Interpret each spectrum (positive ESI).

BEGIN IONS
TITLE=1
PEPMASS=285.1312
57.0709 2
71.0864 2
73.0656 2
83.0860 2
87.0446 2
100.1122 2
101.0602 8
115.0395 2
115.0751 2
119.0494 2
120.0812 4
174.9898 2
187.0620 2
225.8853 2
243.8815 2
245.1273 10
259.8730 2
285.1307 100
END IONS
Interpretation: By mass alone: 120.0812 C8H10N+, 115.0395 C5H7O3+, 101.0602 C5H9O2+, 100.1122 C6H14N+, 87.0446 C4H7O2+, 83.0860 C6H11+, 73.0656 C4H9O+, 71.0864 C5H11+, 57.0709 C4H9+. Formula: undetermined. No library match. RT = 255 s

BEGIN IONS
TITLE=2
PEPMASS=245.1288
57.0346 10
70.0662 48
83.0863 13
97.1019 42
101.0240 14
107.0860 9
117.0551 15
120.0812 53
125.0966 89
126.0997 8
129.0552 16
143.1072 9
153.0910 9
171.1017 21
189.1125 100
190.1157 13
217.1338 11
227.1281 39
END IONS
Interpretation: Mass differences fit CO to 217.1338. By mass alone: 125.0966 C8H13O+, 120.0812 C8H10N+, 107.0860 C8H11+, 97.1019 C7H13+, 83.0863 C6H11+, 70.0662 C4H8N+. Formula: undetermined. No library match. RT = 256 s

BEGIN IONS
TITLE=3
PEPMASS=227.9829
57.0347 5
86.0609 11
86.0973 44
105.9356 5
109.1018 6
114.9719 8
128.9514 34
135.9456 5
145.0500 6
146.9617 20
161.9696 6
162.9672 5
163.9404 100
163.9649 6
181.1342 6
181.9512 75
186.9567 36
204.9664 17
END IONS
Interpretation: Likely inorganic or metal-containing ion. RT = 266 s

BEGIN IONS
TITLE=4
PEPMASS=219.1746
57.0346 2 C3H5O+
73.0658 3 C4H9O+
99.0449 2
101.0242 2
101.0606 4
117.0551 2
121.0289 7
121.0653 2 C8H9O+ (C7H14 lost)
134.9566 1
153.9373 1
172.9542 2
180.0659 1
194.9440 2
203.1435 5 C14H19O+ (CH4 lost)
205.1591 38 C14H21O+ (CH2 lost)
206.1623 3
217.1058 2
219.1746 100 C15H23O+ precursor
END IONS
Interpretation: Ion formula probably C15H23O+. RT = 272 s

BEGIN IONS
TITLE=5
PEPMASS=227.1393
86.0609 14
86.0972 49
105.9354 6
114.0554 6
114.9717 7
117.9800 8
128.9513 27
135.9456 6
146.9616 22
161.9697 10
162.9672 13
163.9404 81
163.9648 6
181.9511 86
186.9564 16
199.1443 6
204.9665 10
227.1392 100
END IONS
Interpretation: Ion formula C11H19N2O3+; adduct and structure open. A better scan would help confirm this. Some main peaks are unassigned, so the spectrum may be mixed. RT = 272 s

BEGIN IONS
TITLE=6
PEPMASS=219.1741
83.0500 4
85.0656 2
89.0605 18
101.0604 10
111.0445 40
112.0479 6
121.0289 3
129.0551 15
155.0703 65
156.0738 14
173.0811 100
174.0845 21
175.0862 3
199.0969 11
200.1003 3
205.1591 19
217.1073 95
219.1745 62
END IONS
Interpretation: Ion formula C15H23O+; adduct and structure open. A better scan would help confirm this. Some main peaks are unassigned, so the spectrum may be mixed. RT = 293 s

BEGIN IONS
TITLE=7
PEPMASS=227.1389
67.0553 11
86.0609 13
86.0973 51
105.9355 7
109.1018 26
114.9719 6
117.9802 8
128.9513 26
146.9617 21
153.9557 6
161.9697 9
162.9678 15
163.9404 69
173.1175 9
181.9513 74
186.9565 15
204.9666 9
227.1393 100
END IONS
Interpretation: Ion C11H19N2O3+, likely [M+H]+ of C11H18N2O3; structure open. Some main peaks are unassigned, so the spectrum may be mixed. RT = 294 s

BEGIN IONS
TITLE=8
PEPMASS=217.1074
57.0346 6 C3H5O+
73.0659 7 C4H9O+
87.0449 6 C4H7O2+
89.0606 18 C4H9O2+
99.0448 7 C5H7O2+
101.0241 13 C4H5O3+
101.0605 17 C5H9O2+
111.0446 48 C6H7O2+
117.0550 11 C5H9O3+
129.0553 15 C6H9O3+ (C4H8O2 lost)
155.0704 74 C8H11O3+ (C2H6O2 lost)
156.0740 6
173.0811 100 C8H13O4+ (C2H4O lost)
174.0848 9
194.9432 7
198.1494 9
199.0966 8 C10H15O4+ (H2O lost)
217.1071 80 C10H17O5+ precursor
END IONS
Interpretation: Tentatively Lactone G (AA-DEG), O=C1CCCCC(=O)OCCOCCO1 (C10H16O5, [M+H]+). RT = 300 s.
Structure candidates for C10H16O5 [M+H]+, most likely first: Lactone G (AA-DEG), O=C1CCCCC(=O)OCCOCCO1 0.60; something else 0.40

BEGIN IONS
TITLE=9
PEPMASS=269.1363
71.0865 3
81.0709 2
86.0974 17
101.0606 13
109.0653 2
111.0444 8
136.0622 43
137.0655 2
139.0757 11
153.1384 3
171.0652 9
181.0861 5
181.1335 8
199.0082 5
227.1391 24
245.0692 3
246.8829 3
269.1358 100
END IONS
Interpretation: By mass alone: 153.1384 C9H17N2+, 101.0606 C5H9O2+, 81.0709 C6H9+, 71.0865 C5H11+. Formula: undetermined. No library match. RT = 301 s

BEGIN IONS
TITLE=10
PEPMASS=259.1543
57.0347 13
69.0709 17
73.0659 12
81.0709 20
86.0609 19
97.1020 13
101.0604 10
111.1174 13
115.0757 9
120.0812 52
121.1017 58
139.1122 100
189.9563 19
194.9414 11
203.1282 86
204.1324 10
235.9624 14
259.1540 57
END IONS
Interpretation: Mass differences fit C6H10O5 to 97.1020. By mass alone: 121.1017 C9H13+, 120.0812 C8H10N+, 115.0757 C6H11O2+, 111.1174 C8H15+, 101.0604 C5H9O2+, 97.1020 C7H13+, 86.0609 C4H8NO+, 81.0709 C6H9+, 73.0659 C4H9O+, 69.0709 C5H9+. Formula: undetermined. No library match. RT = 309 s

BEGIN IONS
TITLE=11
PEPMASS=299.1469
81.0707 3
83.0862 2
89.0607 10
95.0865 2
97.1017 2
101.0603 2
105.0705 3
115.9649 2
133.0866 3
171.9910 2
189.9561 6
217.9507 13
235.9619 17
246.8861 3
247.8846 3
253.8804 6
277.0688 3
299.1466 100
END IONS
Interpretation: By mass alone: 133.0866 C6H13O3+, 105.0705 C8H9+, 101.0603 C5H9O2+, 97.1017 C7H13+, 95.0865 C7H11+, 89.0607 C4H9O2+, 83.0862 C6H11+, 81.0707 C6H9+. Formula: undetermined. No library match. RT = 309 s

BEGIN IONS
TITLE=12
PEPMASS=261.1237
70.0660 6 C4H8N+
73.0659 17 C4H9O+
86.0609 38 C4H8NO+
114.0554 12 C5H8NO2+
117.0554 5 C5H9O3+
120.0812 100 C8H10N+
121.0847 6
134.0963 6 C9H12N+
136.0756 7 C8H10NO+
139.1118 9
149.0229 7 C8H5O3+
171.0655 8
189.0766 14
202.1071 6
204.1389 7
215.1175 10
233.1281 8 C13H17N2O2+ (CO lost)
261.1243 86 C14H17N2O3+ precursor
END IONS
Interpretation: Tentatively cyclo(Phe-4-Hyp), O=C1C(Cc2ccccc2)N=C(O)C2CC(O)CN12 or a related isomer (C14H16N2O3, [M+H]+). RT = 313 s.
Structure candidates for C14H16N2O3 [M+H]+, most likely first: cyclo(Phe-4-Hyp), O=C1C(Cc2ccccc2)N=C(O)C2CC(O)CN12 0.17; cyclo(-L-Phe-D-6-Hyp), O=C1C(Cc2ccccc2)N=C(O)C2(O)CCCN12 0.07; something else 0.76

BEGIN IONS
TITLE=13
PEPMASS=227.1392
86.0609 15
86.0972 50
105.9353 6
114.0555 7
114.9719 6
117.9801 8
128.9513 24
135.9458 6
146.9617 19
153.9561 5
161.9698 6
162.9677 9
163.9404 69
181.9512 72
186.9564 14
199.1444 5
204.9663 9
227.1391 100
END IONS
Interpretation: Ion formula C11H19N2O3+; adduct and structure open. A better scan would help confirm this. Some main peaks are unassigned, so the spectrum may be mixed. RT = 314 s

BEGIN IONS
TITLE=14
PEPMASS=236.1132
55.9354 14
57.0710 35 C4H9+
73.0656 16 C4H9O+
83.0863 31 C6H11+
101.0604 10 C5H9O2+
105.0342 25 C7H5O+
105.0706 9 C8H9+
107.0496 11 C7H7O+
121.1015 17
125.0603 19 C7H9O2+
159.0654 100 C7H11O4+ (C2H7NO2 lost)
178.0325 12
179.1069 16
181.1227 68
191.0353 12
212.9645 13
213.9231 56
219.0652 18
END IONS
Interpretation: Ion formula probably C9H18NO6+. A better scan would help confirm this. RT = 332 s.
Structure candidates for C9H14O6 [M+NH4]+, most likely first: triacetin, CC(=O)OCC(COC(C)=O)OC(C)=O 0.23; something else 0.77

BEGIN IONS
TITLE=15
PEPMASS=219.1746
57.0345 1
73.0658 3 C4H9O+
99.0447 1
101.0240 2
101.0606 4
117.0549 2
119.0861 1
121.0290 7
121.0652 2 C8H9O+ (C7H14 lost)
172.9536 2
173.0814 1
194.9421 3
203.1436 5 C14H19O+ (CH4 lost)
205.1591 37 C14H21O+ (CH2 lost)
206.1630 2
212.9519 3
217.1064 3
219.1745 100 C15H23O+ precursor
END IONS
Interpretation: Ion formula probably C15H23O+. RT = 335 s

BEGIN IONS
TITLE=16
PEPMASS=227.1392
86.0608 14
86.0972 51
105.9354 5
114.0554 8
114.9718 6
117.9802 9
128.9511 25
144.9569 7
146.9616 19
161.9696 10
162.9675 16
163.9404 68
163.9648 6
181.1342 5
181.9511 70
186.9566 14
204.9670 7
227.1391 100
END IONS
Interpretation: Ion formula C11H19N2O3+; adduct and structure open. A better scan would help confirm this. Some main peaks are unassigned, so the spectrum may be mixed. RT = 356 s

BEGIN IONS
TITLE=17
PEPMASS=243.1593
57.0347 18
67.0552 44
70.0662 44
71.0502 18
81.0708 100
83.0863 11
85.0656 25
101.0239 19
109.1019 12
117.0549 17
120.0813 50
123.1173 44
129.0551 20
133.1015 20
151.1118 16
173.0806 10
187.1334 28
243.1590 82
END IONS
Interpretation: By mass alone: 129.0551 C6H9O3+, 123.1173 C9H15+, 120.0813 C8H10N+, 117.0549 C5H9O3+, 109.1019 C8H13+, 101.0239 C4H5O3+, 85.0656 C5H9O+, 83.0863 C6H11+, 81.0708 C6H9+, 71.0502 C4H7O+, 70.0662 C4H8N+, 67.0552 C5H7+. Formula: undetermined. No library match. RT = 362 s

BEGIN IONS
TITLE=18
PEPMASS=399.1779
57.0709 3 C4H9+
68.0858 2
71.0866 4 C5H11+
73.0291 3 C3H5O2+
85.1019 5 C6H13+
89.0604 11
97.0652 3 C6H9O+
100.0702 3
100.1125 6
101.0607 3 C5H9O2+
104.0796 2
111.0445 3 C6H7O2+
115.0759 3 C6H11O2+
123.0417 2 C5H8NaO2+
129.0549 4 C6H9O3+
133.0864 4
152.9693 2
399.1782 100 C21H28NaO6+ precursor
END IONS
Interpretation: Ion formula probably C21H28NaO6+. RT = 363 s

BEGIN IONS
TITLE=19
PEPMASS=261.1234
70.0663 8 C4H8N+
73.0659 20 C4H9O+
86.0610 37 C4H8NO+
89.0239 8 C3H5O3+
114.0557 13 C5H8NO2+
115.0757 7 C6H11O2+
120.0813 100 C8H10N+
121.0845 9
129.0551 8 C6H9O3+
134.0968 8 C9H12N+
145.0495 8
149.0233 9 C8H5O3+
171.0657 8
180.1027 8 C10H14NO2+ (C4H3NO lost)
189.0762 14
215.1184 10 C13H15N2O+ (CH2O2 lost)
233.1279 12
261.1245 87 C14H17N2O3+ precursor
END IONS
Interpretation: Tentatively cyclo(Phe-4-Hyp), O=C1C(Cc2ccccc2)N=C(O)C2CC(O)CN12 or a related isomer (C14H16N2O3, [M+H]+). Likely class: Carboxylic acids and derivatives. RT = 375 s.
Structure candidates for C14H16N2O3 [M+H]+, most likely first: cyclo(Phe-4-Hyp), O=C1C(Cc2ccccc2)N=C(O)C2CC(O)CN12 0.17; cyclo(-L-Phe-D-6-Hyp), O=C1C(Cc2ccccc2)N=C(O)C2(O)CCCN12 0.07; something else 0.76

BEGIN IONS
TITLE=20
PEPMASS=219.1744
73.0658 3 C4H9O+
99.0447 2
101.0241 2
101.0605 4
117.0550 2
119.0859 2 C9H11+
121.0290 6
121.0651 2 C8H9O+ (C7H14 lost)
153.9369 1
159.1170 1
172.9524 2
194.9424 2
203.1433 5 C14H19O+ (CH4 lost)
205.1591 35 C14H21O+ (CH2 lost)
206.1624 3
212.9518 1
217.1061 2
219.1746 100 C15H23O+ precursor
END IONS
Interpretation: Ion formula probably C15H23O+. RT = 377 s

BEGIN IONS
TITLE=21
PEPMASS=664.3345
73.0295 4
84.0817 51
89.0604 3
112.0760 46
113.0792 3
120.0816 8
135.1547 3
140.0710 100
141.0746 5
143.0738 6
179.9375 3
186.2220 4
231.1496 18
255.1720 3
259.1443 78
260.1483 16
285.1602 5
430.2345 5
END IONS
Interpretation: By mass alone: 120.0816 C8H10N+, 84.0817 C5H10N+. Formula: undetermined. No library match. RT = 380 s

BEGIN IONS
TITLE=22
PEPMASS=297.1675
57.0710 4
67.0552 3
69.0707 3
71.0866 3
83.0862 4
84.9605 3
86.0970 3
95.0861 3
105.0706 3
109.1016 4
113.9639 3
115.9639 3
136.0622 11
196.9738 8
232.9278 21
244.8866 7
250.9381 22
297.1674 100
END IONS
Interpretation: By mass alone: 136.0622 C5H6N5+, 109.1016 C8H13+, 105.0706 C8H9+, 95.0861 C7H11+, 86.0970 C5H12N+, 83.0862 C6H11+, 71.0866 C5H11+, 69.0707 C5H9+, 67.0552 C5H7+. Formula: undetermined. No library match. RT = 422 s

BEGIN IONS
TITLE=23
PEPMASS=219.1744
57.0711 2
73.0657 2 C4H9O+
99.0446 1
101.0240 1
101.0606 2
117.0551 1
119.0860 1 C9H11+
121.0289 3
121.0653 1
160.0757 1
163.1116 2 C11H15O+ (C4H8 lost)
172.9529 1
177.1279 1
203.1435 3 C14H19O+ (CH4 lost)
205.1591 23 C14H21O+ (CH2 lost)
206.1628 2
217.1055 1
219.1746 100 C15H23O+ precursor
END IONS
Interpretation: Ion formula probably C15H23O+. RT = 429 s

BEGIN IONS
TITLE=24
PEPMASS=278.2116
149.0238 3
213.9227 3
219.1746 100 C15H23O+ (C2H5NO lost)
220.1779 16
261.1850 55 C17H25O2+ (NH3 lost)
262.1883 12
END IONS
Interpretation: Ion formula probably C17H28NO2+. RT = 436 s

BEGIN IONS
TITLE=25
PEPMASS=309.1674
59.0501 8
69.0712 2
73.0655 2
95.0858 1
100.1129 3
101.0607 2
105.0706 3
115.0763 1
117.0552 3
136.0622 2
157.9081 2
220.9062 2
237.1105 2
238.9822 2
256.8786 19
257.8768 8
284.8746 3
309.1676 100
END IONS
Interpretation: By mass alone: 136.0622 C5H6N5+, 117.0552 C5H9O3+, 115.0763 C6H11O2+, 105.0706 C8H9+, 101.0607 C5H9O2+, 100.1129 C6H14N+, 95.0858 C7H11+, 73.0655 C4H9O+, 59.0501 C3H7O+. Formula: undetermined. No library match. RT = 455 s

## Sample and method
MS platform: Q Exactive
Study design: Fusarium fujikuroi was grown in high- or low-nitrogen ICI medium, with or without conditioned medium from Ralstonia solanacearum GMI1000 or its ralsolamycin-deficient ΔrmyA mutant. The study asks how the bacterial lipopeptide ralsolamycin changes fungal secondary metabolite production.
Run type: blank
Project: Fusarium
Repository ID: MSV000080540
